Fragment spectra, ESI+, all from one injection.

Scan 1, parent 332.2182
(60.045) 9 C2H6NO+,
(70.065) 6 C4H8N+,
(86.097) 100 C5H12N+,
(125.107) 5 C7H13N2+,
(132.102) 19 C6H14NO2+,
(155.118) 4 C8H15N2O+,
(173.129) 50 C8H17N2O2+,
(174.132) 6,
(201.124) 32 C9H17N2O3+,
(219.134) 32 C9H19N2O4+
Interpretation: Tentatively Leu-Ser-Ile, CCC(C)C(NC(=O)C(CO)NC(=O)C(N)CC(C)C)C(=O)O or a related isomer (C15H29N3O5, [M+H]+). tR 158 s.
Candidates for C15H29N3O5 [M+H]+, with the chance of each: Ile-Ser-Ile, CCC(C)C(N)C(=O)NC(CO)C(=O)NC(C(=O)O)C(C)CC: 11% | Leu-Ser-Leu, CC(C)CC(N)C(=O)NC(CO)C(=O)NC(CC(C)C)C(=O)O: 6% | Ile-Ser-Leu, CCC(C)C(N)C(=O)NC(CO)C(=O)NC(CC(C)C)C(=O)O: 4% | Leu-Ser-Ile, CCC(C)C(NC(=O)C(CO)NC(=O)C(N)CC(C)C)C(=O)O: 4% | other: 75%

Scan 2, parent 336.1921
(69.070) 5 C5H9+,
(70.065) 3,
(86.096) 100 C5H12N+,
(87.100) 5,
(120.081) 19 C8H10N+,
(143.118) 4 C7H15N2O+,
(166.086) 21 C9H12NO2+,
(171.113) 12 C8H15N2O2+,
(177.102) 8 C10H13N2O+,
(223.108) 14 C11H15N2O3+
Interpretation: Tentatively Ile-Gly-Phe, CCC(C)C(N)C(=O)NCC(=O)NC(Cc1ccccc1)C(=O)O or a related isomer (C17H25N3O4, [M+H]+). Class: Polypeptides. tR 158 s.
Candidates for C17H25N3O4 [M+H]+, with the chance of each: Ile-Gly-Phe, CCC(C)C(N)C(=O)NCC(=O)NC(Cc1ccccc1)C(=O)O: 61% | Leu-Gly-Phe, CC(C)CC(N)C(=O)NCC(=O)NC(Cc1ccccc1)C(=O)O: 15% | other: 24%

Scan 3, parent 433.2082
(70.065) 32 C4H8N+,
(72.081) 100 C4H10N+,
(86.096) 51 C5H12N+,
(102.055) 16 C4H8NO2+,
(120.081) 14 C8H10N+,
(159.092) 14 C10H11N2+,
(188.071) 56 C11H10NO2+,
(201.124) 53 C9H17N2O3+,
(205.097) 27 C11H13N2O2+,
(229.118) 30 C10H17N2O4+
Interpretation: Tentatively CC(C)C(N)C(=O)NC(CCC(=O)O)C(=O)NC(Cc1c[nH]c2ccccc12)C(=O)O or a related isomer (C21H28N4O6, [M+H]+). Class: Polypeptides. tR 158 s.
Candidates for C21H28N4O6 [M+H]+, with the chance of each: CC(C)C(N)C(=O)NC(CCC(=O)O)C(=O)NC(Cc1c[nH]c2ccccc12)C(=O)O: 34% | CC(C)C(NC(=O)C(N)CCC(=O)O)C(=O)NC(Cc1c[nH]c2ccccc12)C(=O)O: 7% | other: 59%

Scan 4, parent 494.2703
(70.065) 37 C4H8N+,
(72.081) 24 C4H10N+,
(86.096) 100 C5H12N+,
(128.107) 45 C7H14NO+,
(136.076) 15 C8H10NO+,
(173.129) 52 C8H17N2O2+,
(197.129) 16 C10H17N2O2+,
(201.124) 20 C9H17N2O3+,
(215.139) 34 C10H19N2O3+,
(241.191) 27 C13H25N2O2+
Interpretation: Best ion formula, uncertain: C21H40N3O10+. tR 159 s.

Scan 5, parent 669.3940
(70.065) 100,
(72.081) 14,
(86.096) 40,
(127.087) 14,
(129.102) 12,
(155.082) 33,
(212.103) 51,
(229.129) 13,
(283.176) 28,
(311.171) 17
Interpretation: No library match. No confident formula. Low-mass fragments fit 155.082 C7H11N2O2+, 129.102 C6H13N2O+, 127.087 C6H11N2O+, 86.096 C5H12N+, 72.081 C4H10N+, 70.065 C4H8N+. tR 159 s.

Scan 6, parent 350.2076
(70.065) 9 C4H8N+,
(72.081) 6 C4H10N+,
(86.096) 100 C5H12N+,
(120.081) 51 C8H10N+,
(129.102) 6 C6H13N2O+,
(157.134) 40 C8H17N2O+,
(166.086) 22 C9H12NO2+,
(185.129) 22 C9H17N2O2+,
(191.118) 26 C11H15N2O+,
(237.123) 13 C12H17N2O3+
Interpretation: Tentatively Ala-Phe-Ile, CCC(C)C(NC(=O)C(Cc1ccccc1)NC(=O)C(C)N)C(=O)O or a related isomer (C18H27N3O4, [M+H]+). tR 161 s.
Candidates for C18H27N3O4 [M+H]+, with the chance of each: Ala-Phe-Leu, CC(C)CC(NC(=O)C(Cc1ccccc1)NC(=O)C(C)N)C(=O)O: 16% | Ala-Phe-Ile, CCC(C)C(NC(=O)C(Cc1ccccc1)NC(=O)C(C)N)C(=O)O: 12% | other: 72%

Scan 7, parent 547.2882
(70.065) 89 C4H8N+,
(72.081) 35 C4H10N+,
(84.081) 25 C5H10N+,
(86.096) 96 C5H12N+,
(129.102) 29 C6H13N2O+,
(159.092) 100 C10H11N2+,
(170.060) 28 C11H8NO+,
(204.114) 20 C11H14N3O+,
(298.118) 20 C16H16N3O3+,
(315.145) 26 C16H19N4O3+
Interpretation: Best ion formula, uncertain: C26H39N6O7+. tR 161 s.

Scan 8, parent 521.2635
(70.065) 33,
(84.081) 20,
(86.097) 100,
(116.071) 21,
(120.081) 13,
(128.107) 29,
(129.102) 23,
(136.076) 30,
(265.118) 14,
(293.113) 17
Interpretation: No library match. No confident formula. Low-mass fragments fit 136.076 C8H10NO+, 129.102 C6H13N2O+, 128.107 C7H14NO+, 120.081 C8H10N+, 116.071 C5H10NO2+, 86.097 C5H12N+, 84.081 C5H10N+, 70.065 C4H8N+. tR 162 s.

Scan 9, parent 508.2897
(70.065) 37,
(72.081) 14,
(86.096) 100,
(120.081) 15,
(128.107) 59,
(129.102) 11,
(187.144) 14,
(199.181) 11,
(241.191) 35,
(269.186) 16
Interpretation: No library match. No confident formula. Low-mass fragments fit 129.102 C6H13N2O+, 128.107 C7H14NO+, 120.081 C8H10N+, 86.096 C5H12N+, 72.081 C4H10N+, 70.065 C4H8N+. tR 162 s.

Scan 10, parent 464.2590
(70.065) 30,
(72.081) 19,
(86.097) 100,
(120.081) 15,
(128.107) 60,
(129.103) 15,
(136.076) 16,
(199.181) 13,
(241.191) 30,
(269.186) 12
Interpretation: Best ion formula, uncertain: C23H35N4O6+. The selected precursor is its M+1 isotope peak. tR 162 s.

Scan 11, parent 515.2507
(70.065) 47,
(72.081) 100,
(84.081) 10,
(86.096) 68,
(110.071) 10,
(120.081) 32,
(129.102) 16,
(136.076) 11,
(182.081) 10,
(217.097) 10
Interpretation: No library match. Candidate ion formulas, none certain: C26H35N4O7+, score 0.11. Low-mass fragments fit 136.076 C8H10NO+, 129.102 C6H13N2O+, 120.081 C8H10N+, 110.071 C5H8N3+, 86.096 C5H12N+, 84.081 C5H10N+, 72.081 C4H10N+, 70.065 C4H8N+. tR 163 s.

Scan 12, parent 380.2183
(70.065) 14 C4H8N+,
(74.060) 24 C3H8NO+,
(86.096) 100 C5H12N+,
(120.081) 44 C8H10N+,
(142.123) 30 C8H16NO+,
(166.086) 24 C9H12NO2+,
(187.144) 51 C9H19N2O2+,
(215.139) 31 C10H19N2O3+,
(221.128) 42 C12H17N2O2+,
(267.134) 18 C13H19N2O4+
Interpretation: C19H30N3O5+; most likely C19H29N3O5 as [M+H]+. No structure assigned. Class: Polypeptides. tR 164 s.
Candidates for C19H29N3O5 [M+H]+, with the chance of each: Thr-Phe-Ile, CCC(C)C(NC(=O)C(Cc1ccccc1)NC(=O)C(N)C(C)O)C(=O)O: 16% | Thr-Phe-Leu, CC(C)CC(NC(=O)C(Cc1ccccc1)NC(=O)C(N)C(C)O)C(=O)O: 5% | other: 79%

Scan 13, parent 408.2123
(70.065) 19 C4H8N+,
(72.081) 6 C4H10N+,
(86.096) 100 C5H12N+,
(120.081) 19 C8H10N+,
(129.102) 7 C6H13N2O+,
(136.076) 20 C8H10NO+,
(166.086) 10 C9H12NO2+,
(215.139) 25 C10H19N2O3+,
(243.134) 13 C11H19N2O4+,
(277.119) 8 C14H17N2O4+
Interpretation: Tentatively Glu-Ile-Phe, CCC(C)C(NC(=O)C(N)CCC(=O)O)C(=O)NC(Cc1ccccc1)C(=O)O or a related isomer (C20H29N3O6, [M+H]+). Class: Polypeptides. tR 164 s.
Candidates for C20H29N3O6 [M+H]+, with the chance of each: Glu-Phe-Ile, CCC(C)C(NC(=O)C(Cc1ccccc1)NC(=O)C(N)CCC(=O)O)C(=O)O: 10% | Glu-Ile-Phe, CCC(C)C(NC(=O)C(N)CCC(=O)O)C(=O)NC(Cc1ccccc1)C(=O)O: 7% | other: 83%

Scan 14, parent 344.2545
(72.081) 57 C4H10N+,
(73.084) 3,
(86.096) 100 C5H12N+,
(87.100) 6,
(132.102) 5 C6H14NO2+,
(185.165) 89 C10H21N2O+,
(186.169) 10,
(213.160) 29 C11H21N2O2+,
(214.163) 4,
(231.170) 7 C11H23N2O3+
Interpretation: Tentatively Val-Leu-Ile, CCC(C)C(NC(=O)C(CC(C)C)NC(=O)C(N)C(C)C)C(=O)O or a related isomer (C17H33N3O4, [M+H]+). Class: Polypeptides. tR 165 s.
Candidates for C17H33N3O4 [M+H]+, with the chance of each: Val-Ile-Ile, CCC(C)C(NC(=O)C(NC(=O)C(N)C(C)C)C(C)CC)C(=O)O: 6% | Val-Ile-Leu, CCC(C)C(NC(=O)C(N)C(C)C)C(=O)NC(CC(C)C)C(=O)O: 4% | Val-Leu-Ile, CCC(C)C(NC(=O)C(CC(C)C)NC(=O)C(N)C(C)C)C(=O)O: 3% | other: 87%

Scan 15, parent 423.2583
(70.065) 63 C4H8N+,
(72.081) 24 C4H10N+,
(84.081) 21 C5H10N+,
(86.096) 100 C5H12N+,
(120.081) 42 C8H10N+,
(129.102) 22 C6H13N2O+,
(197.090) 30 C7H14N2NaO3+,
(264.168) 11 C12H23N3NaO2+,
(310.173) 45 C13H25N3NaO4+,
(423.257) 62 C19H36N4NaO5+ (precursor)
Interpretation: Best ion formula, uncertain: C19H36N4NaO5+. tR 165 s.

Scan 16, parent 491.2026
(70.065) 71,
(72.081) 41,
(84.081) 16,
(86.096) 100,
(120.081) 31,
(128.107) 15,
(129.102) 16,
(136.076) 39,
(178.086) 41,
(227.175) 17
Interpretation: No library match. Candidate ion formulas, none certain: C24H31N2O9+, score 0.74. If C24H31N2O9+: peaks explained: 227.175 C12H23N2O2+, 178.086 C10H12NO2+, 136.076 C8H10NO+, 129.102 C6H13N2O+, 128.107 C7H14NO+, 120.081 C8H10N+, 86.096 C5H12N+, 84.081 C5H10N+, 72.081 C4H10N+, 70.065 C4H8N+. tR 166 s.

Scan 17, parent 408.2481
(86.096) 100 C5H12N+,
(120.081) 19 C8H10N+,
(128.107) 72 C7H14NO+,
(129.110) 9,
(136.076) 85 C8H10NO+,
(245.186) 10 C12H25N2O3+,
(249.160) 58 C14H21N2O2+,
(250.163) 9,
(277.155) 11 C15H21N2O3+,
(287.196) 22 C14H27N2O4+
Interpretation: Tentatively Tyr-Leu-Ile, CCC(C)C(NC(=O)C(CC(C)C)NC(=O)C(N)Cc1ccc(O)cc1)C(=O)O or a related isomer (C21H33N3O5, [M+H]+). tR 167 s.

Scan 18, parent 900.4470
(70.065) 100 C4H8N+,
(72.081) 31 C4H10N+,
(84.044) 14 C4H6NO+,
(86.060) 17 C4H8NO+,
(86.096) 66 C5H12N+,
(101.071) 15 C4H9N2O+,
(120.081) 18 C8H10N+,
(129.102) 27 C6H13N2O+,
(171.077) 13 C7H11N2O3+,
(183.149) 33 C10H19N2O+
Interpretation: Best ion formula, uncertain: C47H62N7O11+. The call may need more than this one scan. tR 167 s.

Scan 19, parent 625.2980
(70.065) 100 C4H8N+,
(72.081) 12 C4H10N+,
(86.096) 16 C5H12N+,
(120.081) 58 C8H10N+,
(157.097) 18 C7H13N2O2+,
(165.102) 16 C9H13N2O+,
(185.092) 17 C8H13N2O3+,
(226.119) 11 C10H16N3O3+,
(350.171) 33 C17H24N3O5+,
(357.213) 21 C16H29N4O5+
Interpretation: Tentatively NC(=O)CCC(NC(=O)C(N)Cc1ccccc1)C(=O)N1CCCC1C(=O)NC(CO)C(=O)NC(Cc1ccccc1)C(=O)O or a related isomer (C31H40N6O8, [M+H]+). Class: Carboxylic acids and derivatives. tR 168 s.
Candidates for C31H40N6O8 [M+H]+, with the chance of each: NC(=O)CCC(NC(=O)C(N)Cc1ccccc1)C(=O)N1CCCC1C(=O)NC(CO)C(=O)NC(Cc1ccccc1)C(=O)O: 59% | other: 41%

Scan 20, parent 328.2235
(70.065) 21 C4H8N+,
(72.081) 37 C4H10N+,
(86.096) 100 C5H12N+,
(112.112) 40 C7H14N+,
(120.081) 16 C8H10N+,
(129.102) 16 C6H13N2O+,
(132.102) 24 C6H14NO2+,
(169.134) 78 C9H17N2O+,
(197.129) 30 C10H17N2O2+,
(215.139) 83 C10H19N2O3+
Interpretation: C16H30N3O4+; most likely C16H29N3O4 as [M+H]+. No structure assigned. Class: Carboxylic acids and derivatives. tR 168 s.

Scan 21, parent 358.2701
(69.070) 2,
(86.096) 100 C5H12N+,
(87.100) 5,
(199.181) 47 C11H23N2O+,
(200.184) 6,
(227.175) 15 C12H23N2O2+,
(228.179) 2,
(245.186) 4 C12H25N2O3+
Interpretation: C18H36N3O4+; most likely C18H35N3O4 as [M+H]+. No structure assigned. tR 168 s.
Candidates for C18H35N3O4 [M+H]+, with the chance of each: Leu-leu-leu, CC(C)CC(N)C(=O)NC(CC(C)C)C(=O)NC(CC(C)C)C(=O)O: 15% | Ile-Ile-Ile, CCC(C)C(N)C(=O)NC(C(=O)NC(C(=O)O)C(C)CC)C(C)CC: 4% | other: 81%

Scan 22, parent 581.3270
(70.065) 100 C4H8N+,
(72.081) 38 C4H10N+,
(84.081) 23 C5H10N+,
(86.097) 72 C5H12N+,
(110.071) 17 C5H8N3+,
(120.081) 25 C8H10N+,
(129.102) 34 C6H13N2O+,
(355.159) 83 C13H24N4NaO6+,
(468.243) 23 C19H35N5NaO7+,
(581.326) 37 C25H46N6NaO8+ (precursor)
Interpretation: C25H46N6NaO8+; most likely C25H46N6O8 as [M+Na]+. No structure assigned. Another ion of the same compound would help confirm this. tR 169 s.

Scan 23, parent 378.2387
(72.081) 34 C4H10N+,
(86.096) 100 C5H12N+,
(87.100) 7,
(120.081) 23 C8H10N+,
(166.086) 6 C9H12NO2+,
(185.165) 71 C10H21N2O+,
(186.169) 8,
(213.160) 25 C11H21N2O2+,
(233.165) 9 C14H21N2O+,
(265.155) 4 C14H21N2O3+
Interpretation: Tentatively Val-Ile-Phe, CCC(C)C(NC(=O)C(N)C(C)C)C(=O)NC(Cc1ccccc1)C(=O)O or a related isomer (C20H31N3O4, [M+H]+). Class: Polypeptides. tR 169 s.
Candidates for C20H31N3O4 [M+H]+, with the chance of each: Val-Leu-Phe, CC(C)CC(NC(=O)C(N)C(C)C)C(=O)NC(Cc1ccccc1)C(=O)O: 19% | Val-Ile-Phe, CCC(C)C(NC(=O)C(N)C(C)C)C(=O)NC(Cc1ccccc1)C(=O)O: 8% | other: 73%

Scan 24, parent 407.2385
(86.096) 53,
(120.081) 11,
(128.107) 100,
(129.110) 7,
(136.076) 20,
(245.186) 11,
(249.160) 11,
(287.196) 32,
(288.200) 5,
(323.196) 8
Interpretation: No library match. Candidate ion formulas, none certain: C18H35N2O8+, score 0.50. If C18H35N2O8+: fragment formulas: 323.196 C17H27N2O4+, 287.196 C14H27N2O4+, 245.186 C12H25N2O3+, 136.076 C8H10NO+, 128.107 C7H14NO+, 120.081 C8H10N+, 86.096 C5H12N+. Losses from the precursor: C6H10O5 to 245.186. tR 169 s.

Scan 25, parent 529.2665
(70.065) 33 C4H8N+,
(72.081) 100 C4H10N+,
(86.096) 58 C5H12N+,
(136.076) 41 C8H10NO+,
(166.086) 17 C9H12NO2+,
(173.129) 21 C8H17N2O2+,
(192.102) 22 C11H14NO2+,
(230.081) 15 C13H12NO3+,
(247.108) 38 C13H15N2O3+,
(265.155) 20 C14H21N2O3+
Interpretation: Best ion formula, uncertain: C27H37N4O7+. The call may need more than this one scan. tR 170 s.

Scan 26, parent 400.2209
(70.065) 18 C4H8N+,
(72.081) 23 C4H10N+,
(84.081) 8 C5H10N+,
(86.097) 100 C5H12N+,
(129.102) 15 C6H13N2O+,
(143.118) 11 C7H15N2O+,
(185.165) 8 C10H21N2O+,
(270.181) 8 C13H24N3O3+,
(287.137) 10 C14H20N2NaO3+,
(400.221) 23 C20H31N3NaO4+ (precursor)
Interpretation: C20H31N3NaO4+; most likely C20H31N3O4 as [M+Na]+. No structure assigned. This scan alone may not settle the call. tR 171 s.

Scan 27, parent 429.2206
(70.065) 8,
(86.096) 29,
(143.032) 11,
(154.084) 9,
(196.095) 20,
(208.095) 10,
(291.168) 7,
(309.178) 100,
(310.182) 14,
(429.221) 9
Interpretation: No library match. No confident formula. Low-mass fragments fit 86.096 C5H12N+, 70.065 C4H8N+. tR 171 s.

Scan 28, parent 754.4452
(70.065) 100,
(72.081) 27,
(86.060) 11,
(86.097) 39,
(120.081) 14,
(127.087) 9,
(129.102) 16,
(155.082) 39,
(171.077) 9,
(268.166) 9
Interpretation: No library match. Candidate ion formulas, none certain: C36H65N3NaO12+, score 0.61. If right, neutral C36H65N3O12, [M+Na]+. If C36H65N3NaO12+: main product ions: 268.166 C13H22N3O3+, 171.077 C7H11N2O3+, 155.082 C7H11N2O2+, 129.102 C6H13N2O+, 127.087 C6H11N2O+, 120.081 C8H10N+, 86.097 C5H12N+, 86.060 C4H8NO+, 72.081 C4H10N+, 70.065 C4H8N+. tR 172 s.

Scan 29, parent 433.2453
(70.065) 86 C4H8N+,
(72.081) 38 C4H10N+,
(86.096) 100 C5H12N+,
(104.053) 17,
(120.081) 53 C8H10N+,
(143.118) 14 C7H15N2O+,
(159.092) 20 C10H11N2+,
(166.086) 20 C9H12NO2+,
(188.071) 14 C11H10NO2+,
(263.139) 25 C14H19N2O3+
Interpretation: Best ion formula, uncertain: C22H33N4O5+. tR 172 s.

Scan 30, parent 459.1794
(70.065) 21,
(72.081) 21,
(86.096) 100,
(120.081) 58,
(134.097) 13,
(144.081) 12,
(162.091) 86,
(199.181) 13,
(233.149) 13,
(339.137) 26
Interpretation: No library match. Candidate ion formulas, none certain: C20H31N2O8S+, score 0.27; C22H28N4O5P+, score 0.12. Low-mass fragments fit 144.081 C10H10N+, 134.097 C9H12N+, 120.081 C8H10N+, 86.096 C5H12N+, 72.081 C4H10N+, 70.065 C4H8N+. tR 173 s.

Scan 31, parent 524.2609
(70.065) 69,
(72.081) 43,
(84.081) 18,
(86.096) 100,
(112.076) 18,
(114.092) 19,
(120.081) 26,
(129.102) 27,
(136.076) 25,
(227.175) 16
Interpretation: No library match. Candidate ion formulas, none certain: C25H38N3O9+, score 0.12. Low-mass fragments fit 136.076 C8H10NO+, 129.102 C6H13N2O+, 120.081 C8H10N+, 114.092 C6H12NO+, 112.076 C6H10NO+, 86.096 C5H12N+, 84.081 C5H10N+, 72.081 C4H10N+, 70.065 C4H8N+. tR 173 s.

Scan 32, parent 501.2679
(70.065) 27 C4H8N+,
(72.081) 37 C4H10N+,
(86.096) 100 C5H12N+,
(120.081) 14 C8H10N+,
(143.118) 37 C7H15N2O+,
(171.113) 27 C8H15N2O2+,
(173.129) 14 C8H17N2O2+,
(201.124) 18 C9H17N2O3+,
(219.134) 16 C9H19N2O4+,
(501.267) 18 C24H38N4NaO6+ (precursor)
Interpretation: C24H38N4NaO6+; most likely C24H38N4O6 as [M+Na]+. No structure assigned. Class: Polypeptides. Another ion of the same compound would help confirm this. tR 175 s.

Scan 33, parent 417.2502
(70.065) 16 C4H8N+,
(72.081) 30 C4H10N+,
(84.081) 11 C5H10N+,
(86.096) 100 C5H12N+,
(87.100) 9,
(129.102) 10 C6H13N2O+,
(185.165) 51 C10H21N2O+,
(188.071) 31 C11H10NO2+,
(205.097) 16 C11H13N2O2+,
(213.160) 14 C11H21N2O2+
Interpretation: Tentatively CCC(C)C(N)C(=O)NC(C(=O)NC(Cc1c[nH]c2ccccc12)C(=O)O)C(C)C or a related isomer (C22H32N4O4, [M+H]+). Class: Polypeptides. tR 175 s.
Candidates for C22H32N4O4 [M+H]+, with the chance of each: CCC(C)C(N)C(=O)NC(C(=O)NC(Cc1c[nH]c2ccccc12)C(=O)O)C(C)C: 15% | CCC(C)C(NC(=O)C(N)C(C)C)C(=O)NC(Cc1c[nH]c2ccccc12)C(=O)O: 8% | CC(C)CC(N)C(=O)NC(C(=O)NC(Cc1c[nH]c2ccccc12)C(=O)O)C(C)C: 8% | other: 69%

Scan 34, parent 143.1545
(70.013) 10,
(72.081) 18 C4H10N+ (C4H9N lost),
(79.018) 49,
(84.960) 59,
(88.023) 26,
(100.112) 64 C6H14N+ (C2H5N lost),
(102.970) 10,
(114.115) 100,
(120.024) 25,
(143.154) 14 C8H19N2+ (precursor)
Interpretation: C8H19N2+; most likely C8H18N2 as [M+H]+. No structure assigned. tR 177 s.

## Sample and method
Organism: Neisseria mucosa
Instrument: Q Exactive
Study design: Gut bacterial monocultures were grown in vitro with or without bile acids added to the growth medium. Cultures were sampled at 0 and 72 hours to see how bacteria modify bile acids. Medium-only controls and blanks are included.
Preparation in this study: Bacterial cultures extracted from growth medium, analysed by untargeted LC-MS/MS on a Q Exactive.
Treatment: no bile acids (control)
Material: bacterial culture
Time: 0 h
Strain: G000186165 | Neisseria mucosa C102
Title: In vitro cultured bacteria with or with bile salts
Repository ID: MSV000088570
